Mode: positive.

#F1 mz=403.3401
59.0680:3
88.1139:9
95.0844:5
102.1303:2
139.0824:3
152.0815:3
236.9441:4
238.9078:4
267.2719:2
280.9328:4
282.9739:4
297.1513:5
343.1835:4
385.3299:100 = C23H45O4+ (loss of H2O)
385.3568:7
386.2887:3
386.3470:3
403.3381:16 = C23H47O5+ (precursor)
ID: Likely formula C23H46O5 ([M+H]+, ion C23H47O5+). This scan alone may not settle the call. RT = 208 s.
Candidates for C23H46O5 [M+H]+, with the chance of each: [3-hydroxy-2,2-bis(hydroxymethyl)propyl] octadecanoate, CCCCCCCCCCCCCCCCCC(=O)OCC(CO)(CO)CO: 17%; [2-hydroxy-3-(2-hydroxyethoxy)propyl] octadecanoate, CCCCCCCCCCCCCCCCCC(=O)OCC(O)COCCO: 4%; CC(C)CCCCCCCCCCCCCCC(=O)OCC(CO)(CO)CO: 4%; not listed: 75%

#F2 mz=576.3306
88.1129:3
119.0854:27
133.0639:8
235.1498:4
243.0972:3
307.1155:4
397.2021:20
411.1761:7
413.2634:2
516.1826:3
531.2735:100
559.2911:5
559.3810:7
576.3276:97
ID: Neutral losses: C2H7N to 531.2735. Small ions: 119.0854 C9H11+. Formula: undetermined. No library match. RT = 212 s

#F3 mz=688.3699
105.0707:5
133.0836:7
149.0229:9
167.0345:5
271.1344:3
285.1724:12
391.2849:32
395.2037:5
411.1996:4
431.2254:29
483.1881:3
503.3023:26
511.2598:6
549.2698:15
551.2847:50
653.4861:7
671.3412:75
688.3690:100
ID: Small ions: 105.0707 C8H9+. Formula candidates: C32H59NNaO11S+ (score 0.12, explains 92%). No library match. RT = 218 s

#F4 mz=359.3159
57.0761:5
71.0883:7
81.0700:3
85.1004:4 = C6H13+
95.0876:6
230.0407:3
240.9916:4
249.2592:5 = C18H33+
267.2647:18
276.1359:3
298.3097:9
299.3149:16
314.1527:5
341.3045:100 = C21H41O3+ (loss of H2O)
342.0994:28
342.1914:4
342.3520:3
359.3161:53 = C21H43O4+ (precursor)
ID: A weak lead: MG 18:0, C21H42O4, [M+H]+. This scan alone may not settle the call. RT = 220 s

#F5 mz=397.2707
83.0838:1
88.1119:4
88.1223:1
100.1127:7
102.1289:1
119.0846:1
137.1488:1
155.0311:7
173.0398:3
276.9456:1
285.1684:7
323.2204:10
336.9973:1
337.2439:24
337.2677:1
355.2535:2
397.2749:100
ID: Small ions: 100.1127 C6H14N+, 88.1119 C5H14N+. Formula: undetermined. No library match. RT = 220 s

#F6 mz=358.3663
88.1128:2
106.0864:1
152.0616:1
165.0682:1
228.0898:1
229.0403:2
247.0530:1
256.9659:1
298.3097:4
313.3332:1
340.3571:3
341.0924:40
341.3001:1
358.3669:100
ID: Tentative composition C22H48NO2+. RT = 222 s

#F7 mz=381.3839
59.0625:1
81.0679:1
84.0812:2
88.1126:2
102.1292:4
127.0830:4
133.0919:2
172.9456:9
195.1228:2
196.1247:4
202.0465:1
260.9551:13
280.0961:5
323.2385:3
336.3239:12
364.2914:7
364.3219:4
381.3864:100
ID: Small ions: 88.1126 C5H14N+, 84.0812 C5H10N+. Formula: undetermined. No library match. RT = 228 s

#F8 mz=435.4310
83.0869:7
88.1132:14 = C5H14N+
100.1126:100 = C6H14N+
229.0014:4
239.1441:2
348.3335:3
352.1599:4
352.2073:6
374.2642:5
375.2776:12
435.4309:92 = C28H55N2O+ (precursor)
ID: Tentative composition C28H55N2O+. This scan alone may not settle the call. RT = 228 s

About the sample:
Organism: Rattus norvegicus
Run details: method: RP LC-QTOF; strain: low responder to training (LRT); time: 106 week of age; sex: Female; material: plasma; treatment: untrained control
Study: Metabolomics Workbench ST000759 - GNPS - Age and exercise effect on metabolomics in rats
